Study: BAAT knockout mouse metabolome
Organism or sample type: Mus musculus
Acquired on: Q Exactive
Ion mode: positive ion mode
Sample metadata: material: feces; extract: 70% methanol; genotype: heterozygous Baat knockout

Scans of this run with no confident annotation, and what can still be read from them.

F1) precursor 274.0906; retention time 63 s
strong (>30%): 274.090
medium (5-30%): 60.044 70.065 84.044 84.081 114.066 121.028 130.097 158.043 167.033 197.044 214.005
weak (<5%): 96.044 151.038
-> Likely formula C11H19NO9 ([M+H-2H2O]+, ion C11H16NO7+). This scan alone may not settle the call. Estimated probability 0.78.
Chance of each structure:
  N-acetylneuraminate, CC(=O)NC1C(O)CC(O)(C(=O)O)OC1C(O)C(O)CO as [M+H-2H2O]+: 30%
  5-N-Acetyl-2-deoxy-2,3-didehydro-neuraminic acid, CC(=O)NC1C(O)C=C(C(=O)O)OC1C(O)C(O)CO as [M+H-H2O]+: 17%
  N-acetyl-2,7-anhydro-alpha-neuraminic acid, CC(=O)NC1C(O)CC2(C(=O)O)OC(C(O)CO)C1O2 as [M+H-H2O]+: 4%
  CC(=O)NC1C2CC(O)(OC1C(O)C(O)CO)C(=O)O2 as [M+H-H2O]+: 3%
  something else: 46%
Peak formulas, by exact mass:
  m/z 60.044 C2H6NO+
  m/z 70.065 C4H8N+
  m/z 84.044 C4H6NO+
  m/z 84.081 C5H10N+
  m/z 96.044 C5H6NO+
  m/z 121.028 C7H5O2+
  m/z 151.038 C8H7O3+
  m/z 167.033 C8H7O4+
  m/z 197.044 C9H9O5+ loss of C2H7NO2
  m/z 274.090 C11H16NO7+ (precursor)

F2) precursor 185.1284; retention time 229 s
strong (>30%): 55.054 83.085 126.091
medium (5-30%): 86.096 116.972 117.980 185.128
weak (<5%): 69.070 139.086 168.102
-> Likely formula C9H16N2O2 ([M+H]+, ion C9H17N2O2+). Estimated probability 0.73.
Peak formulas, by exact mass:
  m/z 55.054 C4H7+
  m/z 69.070 C5H9+
  m/z 83.085 C6H11+
  m/z 86.096 C5H12N+ loss of C4H5NO2
  m/z 126.091 C7H12NO+ loss of C2H5NO
  m/z 139.086 C7H11N2O+ loss of C2H6O
  m/z 168.102 C9H14NO2+ loss of NH3
  m/z 185.128 C9H17N2O2+ (precursor)

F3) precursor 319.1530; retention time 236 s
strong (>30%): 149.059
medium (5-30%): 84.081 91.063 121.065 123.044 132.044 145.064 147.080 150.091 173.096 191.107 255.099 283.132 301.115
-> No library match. Formula: undetermined. Losses from the precursor: C6H10O4 to 173.096. By mass alone: 150.091 C9H12NO+, 121.065 C8H9O+, 84.081 C5H10N+.

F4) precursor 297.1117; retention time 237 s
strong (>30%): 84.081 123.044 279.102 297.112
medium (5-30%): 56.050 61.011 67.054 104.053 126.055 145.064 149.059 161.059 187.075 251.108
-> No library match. Formula: undetermined. Losses from the precursor: H2O to 279.102. By mass alone: 126.055 C6H8NO2+, 123.044 C7H7O2+, 84.081 C5H10N+, 67.054 C5H7+, 56.050 C3H6N+.

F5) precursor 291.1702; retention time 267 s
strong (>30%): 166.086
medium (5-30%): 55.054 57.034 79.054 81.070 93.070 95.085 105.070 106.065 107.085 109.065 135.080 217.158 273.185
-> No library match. Ranked ion formulas (unconfirmed): C16H23N2O3+, score 0.32. By mass alone: 135.080 C9H11O+, 109.065 C7H9O+, 107.085 C8H11+, 106.065 C7H8N+, 105.070 C8H9+, 95.085 C7H11+, 93.070 C7H9+, 81.070 C6H9+, 79.054 C6H7+, 57.034 C3H5O+, 55.054 C4H7+.

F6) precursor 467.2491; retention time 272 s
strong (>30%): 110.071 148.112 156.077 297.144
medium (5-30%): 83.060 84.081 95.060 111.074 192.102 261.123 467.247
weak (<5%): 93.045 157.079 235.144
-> Best ion formula, uncertain: C22H35N4O7+. This scan alone may not settle the call. Estimated probability 0.83.
Peak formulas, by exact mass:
  m/z 83.060 C4H7N2+
  m/z 84.081 C5H10N+
  m/z 93.045 C5H5N2+
  m/z 95.060 C5H7N2+
  m/z 110.071 C5H8N3+
  m/z 148.112 C10H14N+
  m/z 156.077 C6H10N3O2+
  m/z 192.102 C11H14NO2+
  m/z 235.144 C13H19N2O2+
  m/z 261.123 C14H17N2O3+
  m/z 297.144 C14H21N2O5+
  m/z 467.247 C22H35N4O7+ (precursor)

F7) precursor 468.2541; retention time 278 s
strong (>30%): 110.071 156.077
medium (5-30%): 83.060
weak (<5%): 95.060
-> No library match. Ranked ion formulas (unconfirmed): C19H38N3O10+, score 0.24. By mass alone: 156.077 C6H10N3O2+, 110.071 C5H8N3+, 83.060 C4H7N2+.

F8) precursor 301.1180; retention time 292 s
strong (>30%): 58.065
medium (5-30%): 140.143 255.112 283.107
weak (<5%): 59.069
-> Likely formula C16H16N2O4 ([M+H]+, ion C16H17N2O4+). This scan alone may not settle the call. Estimated probability 0.86.
Peak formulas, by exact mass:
  m/z 58.065 C3H8N+
  m/z 255.112 C15H15N2O2+ loss of CH2O2
  m/z 283.107 C16H15N2O3+ loss of H2O

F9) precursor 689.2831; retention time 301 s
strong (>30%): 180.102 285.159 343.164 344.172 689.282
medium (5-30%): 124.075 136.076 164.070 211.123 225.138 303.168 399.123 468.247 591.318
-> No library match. Formula: undetermined. By mass alone: 136.076 C8H10NO+, 124.075 C7H10NO+.

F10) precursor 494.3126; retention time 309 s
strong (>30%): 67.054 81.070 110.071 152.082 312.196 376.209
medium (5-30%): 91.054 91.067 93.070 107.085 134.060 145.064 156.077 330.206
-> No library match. Formula: undetermined. By mass alone: 110.071 C5H8N3+, 107.085 C8H11+, 93.070 C7H9+, 91.054 C7H7+, 81.070 C6H9+, 67.054 C5H7+.

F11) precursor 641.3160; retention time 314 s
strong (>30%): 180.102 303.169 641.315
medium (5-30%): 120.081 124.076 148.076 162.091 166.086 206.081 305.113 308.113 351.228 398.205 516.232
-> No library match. Formula: undetermined. By mass alone: 124.076 C7H10NO+, 120.081 C8H10N+.

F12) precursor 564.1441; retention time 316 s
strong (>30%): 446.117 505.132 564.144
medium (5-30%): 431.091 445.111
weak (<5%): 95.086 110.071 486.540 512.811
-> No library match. Formula: undetermined. By mass alone: 110.071 C5H8N3+, 95.086 C7H11+.

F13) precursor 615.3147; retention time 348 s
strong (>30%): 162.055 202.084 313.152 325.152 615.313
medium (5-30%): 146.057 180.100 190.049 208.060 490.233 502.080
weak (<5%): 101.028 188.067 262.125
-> [M+Na]+ of C33H44N4O6, probably Urobilinogen, CCC1=C(C)C(Cc2[nH]c(Cc3[nH]c(CC4NC(=O)C(C)=C4CC)c(C)c3CCC(=O)O)c(CCC(=O)O)c2C)NC1=O. Class: Tetrapyrroles and derivatives. Estimated probability 0.71.
Chance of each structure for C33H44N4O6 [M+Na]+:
  Urobilinogen, CCC1=C(C)C(Cc2[nH]c(Cc3[nH]c(CC4NC(=O)C(C)=C4CC)c(C)c3CCC(=O)O)c(CCC(=O)O)c2C)NC1=O: 71%
  CCC1=C(C)C(Cc2[nH]c(Cc3[nH]c(CC4NC(=O)C(CC)=C4C)c(C)c3CCC(=O)O)c(CCC(=O)O)c2C)NC1=O: 8%
  something else: 21%
Peak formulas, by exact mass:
  m/z 146.057 C7H9NNaO+
  m/z 162.055 C9H8NO2+
  m/z 188.067 C9H11NNaO2+
  m/z 190.049 C10H8NO3+
  m/z 202.084 C10H13NNaO2+
  m/z 208.060 C10H10NO4+
  m/z 262.125 C9H21NNaO6+
  m/z 313.152 C16H22N2NaO3+
  m/z 325.152 C17H22N2NaO3+
  m/z 615.313 C33H44N4NaO6+ (precursor)

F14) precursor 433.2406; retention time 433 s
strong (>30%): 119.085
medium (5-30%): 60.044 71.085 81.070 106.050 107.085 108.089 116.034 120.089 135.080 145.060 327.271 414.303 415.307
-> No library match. Formula: undetermined. By mass alone: 145.060 C5H9N2O3+, 135.080 C9H11O+, 119.085 C9H11+, 116.034 C4H6NO3+, 107.085 C8H11+, 106.050 C3H8NO3+, 81.070 C6H9+, 71.085 C5H11+, 60.044 C2H6NO+.

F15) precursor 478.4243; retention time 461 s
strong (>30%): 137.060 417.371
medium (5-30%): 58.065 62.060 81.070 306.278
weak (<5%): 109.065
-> Best ion formula, uncertain: C30H56NO3+. Estimated probability 0.77.
Peak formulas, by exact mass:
  m/z 58.065 C3H8N+
  m/z 62.060 C2H8NO+
  m/z 81.070 C6H9+
  m/z 109.065 C7H9O+
  m/z 137.060 C8H9O2+
  m/z 306.278 C20H36NO+
  m/z 417.371 C28H49O2+ loss of C2H7NO

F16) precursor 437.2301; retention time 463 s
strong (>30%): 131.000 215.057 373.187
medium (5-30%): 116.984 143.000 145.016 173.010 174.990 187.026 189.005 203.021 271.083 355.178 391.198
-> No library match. Formula: undetermined.
